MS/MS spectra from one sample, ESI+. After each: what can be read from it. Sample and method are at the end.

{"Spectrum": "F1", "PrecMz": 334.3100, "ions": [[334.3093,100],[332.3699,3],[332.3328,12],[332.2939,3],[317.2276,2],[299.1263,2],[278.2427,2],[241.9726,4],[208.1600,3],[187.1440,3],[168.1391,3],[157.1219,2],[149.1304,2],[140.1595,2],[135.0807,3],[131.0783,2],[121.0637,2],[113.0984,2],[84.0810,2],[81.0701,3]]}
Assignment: Tentative composition C22H40NO+. Observed at 7.7 min.

{"Spectrum": "F2", "PrecMz": 816.5689, "ions": [[816.5694,35,"precursor"],[199.1312,4,"C11H19O3+"],[172.1417,9],[171.1373,100,"C10H19O2+"]]}
Assignment: C40H82NO15+; most likely C40H78O15 as [M+NH4]+. No structure assigned. Another ion of the same compound would help confirm this. Confidence 0.71. Observed at 7.0 min.

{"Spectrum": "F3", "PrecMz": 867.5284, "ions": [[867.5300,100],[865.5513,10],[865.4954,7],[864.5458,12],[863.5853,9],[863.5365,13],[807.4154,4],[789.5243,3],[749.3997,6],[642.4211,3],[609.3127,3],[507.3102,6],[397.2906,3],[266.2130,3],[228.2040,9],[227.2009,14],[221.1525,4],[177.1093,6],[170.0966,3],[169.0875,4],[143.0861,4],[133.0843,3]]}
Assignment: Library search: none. No confident formula. Low-mass fragments fit 170.0966 C12H12N+, 143.0861 C11H11+. Observed at 6.5 min.

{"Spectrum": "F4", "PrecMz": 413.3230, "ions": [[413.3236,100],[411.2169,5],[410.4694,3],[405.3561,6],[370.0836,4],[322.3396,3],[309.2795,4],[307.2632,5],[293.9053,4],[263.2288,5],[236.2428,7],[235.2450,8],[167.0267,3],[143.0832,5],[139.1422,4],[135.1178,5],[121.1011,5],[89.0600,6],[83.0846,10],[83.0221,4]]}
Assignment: Tentative composition C24H45O5+. A better scan would help confirm this. Observed at 7.3 min.

{"Spectrum": "F5", "PrecMz": 424.2816, "ions": [[424.2832,100,"precursor"],[407.2871,4],[406.2755,14],[386.1789,4],[385.0336,4],[381.2580,10],[368.6544,6],[367.2808,4],[350.2484,5],[311.1090,4],[297.1476,4],[295.0134,4],[270.2801,16,"C17H36NO+"],[254.2818,4],[253.2665,13],[252.2694,83,"C17H34N+"],[199.1707,5],[198.0562,5],[155.0110,5,"C3H8O5P+"],[142.0280,6],[121.1058,4],[101.0597,5,"C5H9O2+"]]}
Assignment: Likely the lipid LPE O-15:1 (C20H42NO6P, [M+H]+). Confidence 0.75. Observed at 5.7 min.

{"Spectrum": "F6", "PrecMz": 345.3015, "ions": [[343.3370,7],[327.1901,6],[325.3258,6],[284.2631,38],[283.2632,100,"C18H35O2+ loss of C2H6O2"],[258.0245,8],[239.2308,14],[221.2337,7],[180.9906,8],[134.1055,9],[123.1161,8,"C9H15+"],[111.1074,7],[109.1018,7,"C8H13+"]]}
Assignment: Tentatively 2-(2-hydroxyethoxy)ethyl hexadecanoate, CCCCCCCCCCCCCCCC(=O)OCCOCCO or a related isomer (C20H40O4, [M+H]+). Class: Fatty Acyls. A better scan would help confirm this. Confidence 0.61. Observed at 7.7 min.
Chance of each structure for C20H40O4 [M+H]+: 2-(2-hydroxyethoxy)ethyl hexadecanoate, CCCCCCCCCCCCCCCC(=O)OCCOCCO, p=0.61; none of these, p=0.39

{"Spectrum": "F7", "PrecMz": 783.5775, "ions": [[783.5767,5,"precursor"],[765.5637,5,"C48H77O7+ loss of H2O"],[375.2906,17,"C24H39O3+"],[374.2800,7],[373.2708,14,"C24H37O3+"],[358.2805,24],[357.2775,100,"C24H37O2+"],[356.2644,4],[355.2622,10,"C24H35O2+"],[339.2628,8],[337.2522,12,"C24H33O+"],[321.2555,5,"C24H33+"],[215.1781,8,"C16H23+"]]}
Assignment: Tentatively CC(CCC(=O)O)C1CCC2C3C(O)CC4CC(OC(=O)CCC(C)C5CCC6C7C(O)CC8CC(O)CCC8(C)C7CC(O)C56C)CCC4(C)C3CCC12C or a related isomer (C48H78O8, [M+H]+). Confidence 0.51. Observed at 5.4 min.
Chance of each structure for C48H78O8 [M+H]+: CC(CCC(=O)O)C1CCC2C3C(O)CC4CC(OC(=O)CCC(C)C5CCC6C7C(O)CC8CC(O)CCC8(C)C7CC(O)C56C)CCC4(C)C3CCC12C, p=0.38; CC(CCC(=O)OC1CCC2(C)C(C1)CC(O)C1C2CC(O)C2(C)C(C(C)CCC(=O)O)CCC12)C1CCC2C3CCC4CC(O)CCC4(C)C3CC(O)C12C, p=0.10; CC(CCC(=O)OC1CCC2(C)C(C1)CC(O)C1C2CC(O)C2(C)C(C(C)CCC(=O)O)CCC12)C1CCC2C3C(O)CC4CC(O)CCC4(C)C3CCC12C, p=0.07; none of these, p=0.45

{"Spectrum": "F8", "PrecMz": 467.2924, "ions": [[467.2920,100,"precursor"],[256.2343,17],[255.2306,81,"C16H31O2+"],[228.2023,4],[227.2008,24,"C14H27O2+"],[177.1114,7],[133.0852,14],[89.0589,15]]}
Assignment: Tentatively Menaquinone-4, CC(C)=CCCC(C)=CCCC(C)=CCCC(C)=CCC1=C(C)C(=O)c2ccccc2C1=O (C31H40O2, [M+Na]+). A better scan would help confirm this. Confidence 0.52. Observed at 6.7 min.
Chance of each structure for C31H40O2 [M+Na]+: Menaquinone-4, CC(C)=CCCC(C)=CCCC(C)=CCCC(C)=CCC1=C(C)C(=O)c2ccccc2C1=O, p=0.52; none of these, p=0.48

{"Spectrum": "F9", "PrecMz": 460.2795, "ions": [[460.2789,100,"precursor"],[457.2708,5],[456.2111,6],[451.1949,8],[441.2792,26],[433.1971,11],[424.1867,5],[420.2441,5],[418.2391,11],[417.2361,61,"C19H39NaO6P+ loss of C2H5N"],[415.1831,6],[413.4626,6],[399.2258,7,"C19H37NaO5P+ loss of C2H7NO"],[327.1941,6],[315.1341,9,"C13H25NaO5P+"],[262.1365,6],[260.2102,5],[243.2145,6],[199.1206,7],[176.9926,8,"C3H7NaO5P+"],[167.0654,5],[83.0862,5,"C6H11+"]]}
Assignment: Tentatively the lipid LPE O-16:1 (C21H44NO6P, [M+Na]+). Confidence 0.58. Observed at 5.9 min.

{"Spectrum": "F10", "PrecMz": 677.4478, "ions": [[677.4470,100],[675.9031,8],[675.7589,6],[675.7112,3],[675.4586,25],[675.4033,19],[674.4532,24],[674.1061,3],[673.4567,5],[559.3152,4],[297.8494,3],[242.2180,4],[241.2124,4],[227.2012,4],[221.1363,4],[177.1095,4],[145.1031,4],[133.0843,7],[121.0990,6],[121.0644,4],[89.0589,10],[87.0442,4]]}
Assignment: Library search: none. No confident formula. Low-mass fragments fit 89.0589 C4H9O2+, 87.0442 C4H7O2+. Commonly read as 89.0589 (polyethylene glycol unit), though other structures fit. Observed at 6.5 min.

{"Spectrum": "F11", "PrecMz": 862.6104, "ions": [[862.6110,49,"precursor"],[256.2340,16],[255.2314,100,"C16H31O2+"],[133.0859,9,"C6H13O3+"],[89.0599,6,"C4H9O2+"]]}
Assignment: [M+NH4]+ of C42H84O16; probably CCCCCCCCCCCCCC(=O)OCCOCCOCCOCCOCCOCCOCCOCCOCCOCCOCCOCCOCCOCCO or a near isomer. Class: Fatty Acyls. Confidence 0.78. Observed at 6.7 min.
Chance of each structure for C42H84O16 [M+NH4]+: CCCCCCCCCCCCCC(=O)OCCOCCOCCOCCOCCOCCOCCOCCOCCOCCOCCOCCOCCOCCO, p=0.78; none of these, p=0.22

{"Spectrum": "F12", "PrecMz": 464.3131, "ions": [[464.3133,100,"precursor"],[462.3292,3],[450.3017,3],[421.2667,4],[407.2315,6],[405.2597,3],[390.2797,4],[385.2602,8],[347.2213,10],[327.2903,5,"C20H39O3+"],[325.2342,4],[311.3124,6],[310.3087,14,"C20H40NO+"],[293.3006,9],[292.2999,36,"C20H38N+"],[227.1992,10,"C14H27O2+"],[205.1950,5,"C15H25+"],[200.1740,5],[199.1698,31,"C12H23O2+"],[173.0165,4],[150.1402,5],[95.0829,5]]}
Assignment: Tentative composition C23H47NO6P+. Confidence 0.80. Observed at 6.1 min.

{"Spectrum": "F13", "PrecMz": 818.5475, "ions": [[818.5482,52,"precursor"],[816.5769,5],[816.5609,4],[815.4747,5],[814.4282,6],[763.4186,5],[664.9018,5],[623.3373,6],[583.3306,8],[575.3521,4],[523.3046,10],[342.2141,4],[289.2173,5,"C19H29O2+"],[283.1717,7],[254.2218,5],[253.2160,8,"C16H29O2+"],[228.2044,28],[227.2009,100,"C14H27O2+"],[201.1640,5,"C15H21+"],[147.1167,6,"C11H15+"],[133.0863,7,"C6H13O3+"],[89.0594,6,"C4H9O2+"]]}
Assignment: C39H80NO16+; most likely C39H76O16 as [M+NH4]+. No structure assigned. A better scan would help confirm this. Confidence 0.87. Observed at 6.5 min.
Chance of each structure for C39H76O16 [M+NH4]+: CCCCCCCCCCCC(=O)OCCOCCOCCOCCOCCOCCOCCOCCOCCOCCOCCOCCOCC(=O)OC, p=0.30; CCCCCCCCCCCC(=O)OCCOCCOCCOCCOCCOCCOCCOCCOCCOCCOCCOCCOCCC(=O)O, p=0.18; none of these, p=0.52

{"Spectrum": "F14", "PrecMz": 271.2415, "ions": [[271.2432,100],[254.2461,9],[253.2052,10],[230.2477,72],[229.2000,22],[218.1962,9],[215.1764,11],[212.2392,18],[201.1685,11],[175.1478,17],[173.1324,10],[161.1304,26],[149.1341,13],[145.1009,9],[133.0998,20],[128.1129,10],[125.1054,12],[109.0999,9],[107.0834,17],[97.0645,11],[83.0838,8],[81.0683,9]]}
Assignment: The ion is C20H31+. Much of the strong signal is not assigned to this ion. Observed at 6.0 min.

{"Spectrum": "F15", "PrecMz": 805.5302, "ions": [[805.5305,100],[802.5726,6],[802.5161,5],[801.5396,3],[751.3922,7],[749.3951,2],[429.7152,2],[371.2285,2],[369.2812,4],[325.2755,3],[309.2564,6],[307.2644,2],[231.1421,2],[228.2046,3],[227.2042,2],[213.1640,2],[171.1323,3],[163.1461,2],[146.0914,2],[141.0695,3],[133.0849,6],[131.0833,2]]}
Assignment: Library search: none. No confident formula. Low-mass fragments fit 146.0914 C5H12N3O2+, 141.0695 C11H9+. Observed at 6.6 min.

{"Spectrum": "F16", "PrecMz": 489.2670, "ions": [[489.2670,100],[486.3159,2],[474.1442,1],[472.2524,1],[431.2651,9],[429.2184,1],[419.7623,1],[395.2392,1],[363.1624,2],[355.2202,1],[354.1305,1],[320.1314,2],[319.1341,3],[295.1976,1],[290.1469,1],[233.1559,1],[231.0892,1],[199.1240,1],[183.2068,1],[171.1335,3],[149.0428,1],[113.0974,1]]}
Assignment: Tentative composition C22H42NaO10+. A better scan would help confirm this. Observed at 4.9 min.

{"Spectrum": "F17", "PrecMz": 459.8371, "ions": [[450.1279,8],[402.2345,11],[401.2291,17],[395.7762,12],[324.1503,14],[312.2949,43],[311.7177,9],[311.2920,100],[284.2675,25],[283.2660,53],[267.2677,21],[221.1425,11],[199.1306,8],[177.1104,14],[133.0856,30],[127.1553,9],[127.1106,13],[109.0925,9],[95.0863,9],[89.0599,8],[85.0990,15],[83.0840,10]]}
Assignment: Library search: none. No confident formula. Low-mass fragments fit 95.0863 C7H11+, 89.0599 C4H9O2+. Observed at 7.9 min.

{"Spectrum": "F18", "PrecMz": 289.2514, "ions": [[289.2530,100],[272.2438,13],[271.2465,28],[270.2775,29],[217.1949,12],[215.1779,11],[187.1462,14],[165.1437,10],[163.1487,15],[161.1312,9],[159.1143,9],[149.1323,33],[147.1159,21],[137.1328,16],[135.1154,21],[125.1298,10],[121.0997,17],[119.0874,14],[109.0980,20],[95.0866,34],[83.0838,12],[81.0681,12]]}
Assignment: The ion is C20H33O+. A better scan would help confirm this. Observed at 6.0 min.

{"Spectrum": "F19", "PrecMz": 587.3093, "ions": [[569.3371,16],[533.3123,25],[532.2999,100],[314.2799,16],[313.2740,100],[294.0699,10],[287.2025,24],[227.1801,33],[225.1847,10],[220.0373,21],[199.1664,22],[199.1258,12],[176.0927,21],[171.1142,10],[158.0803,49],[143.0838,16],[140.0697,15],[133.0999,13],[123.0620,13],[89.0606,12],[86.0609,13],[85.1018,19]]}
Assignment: Tentative composition C29H47O12+. A better scan would help confirm this. Observed at 5.7 min.

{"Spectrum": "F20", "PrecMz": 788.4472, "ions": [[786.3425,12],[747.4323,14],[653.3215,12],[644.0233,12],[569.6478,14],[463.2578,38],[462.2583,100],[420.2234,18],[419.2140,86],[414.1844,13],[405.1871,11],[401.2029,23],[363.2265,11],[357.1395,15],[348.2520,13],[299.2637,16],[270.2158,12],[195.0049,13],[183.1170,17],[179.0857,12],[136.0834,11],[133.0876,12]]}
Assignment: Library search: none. No confident formula. Observed at 5.5 min.

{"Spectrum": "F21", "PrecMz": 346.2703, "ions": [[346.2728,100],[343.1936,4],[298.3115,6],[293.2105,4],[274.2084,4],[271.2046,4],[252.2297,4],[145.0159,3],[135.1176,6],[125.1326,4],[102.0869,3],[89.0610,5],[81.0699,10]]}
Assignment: Tentative composition C20H37NNaO2+. Another ion of the same compound would help confirm this. Observed at 6.5 min.

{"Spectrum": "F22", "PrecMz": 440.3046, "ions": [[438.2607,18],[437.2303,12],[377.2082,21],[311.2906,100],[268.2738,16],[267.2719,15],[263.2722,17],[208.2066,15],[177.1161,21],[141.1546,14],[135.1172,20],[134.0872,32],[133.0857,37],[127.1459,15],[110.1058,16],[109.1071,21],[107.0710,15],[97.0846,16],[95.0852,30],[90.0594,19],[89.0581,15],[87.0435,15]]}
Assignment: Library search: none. No confident formula. Low-mass fragments fit 135.1172 C10H15+, 107.0710 C4H11O3+, 95.0852 C7H11+, 87.0435 C4H7O2+. Observed at 7.9 min.

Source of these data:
Organism or sample type: Homo sapiens
Mass spectrometer: maXis
Study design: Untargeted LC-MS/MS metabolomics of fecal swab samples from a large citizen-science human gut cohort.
Clinical group: unhealthy (not otherwise specified)
Extract: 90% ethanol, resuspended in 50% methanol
Material: feces
Project: AmericanGut3K dataset
Repository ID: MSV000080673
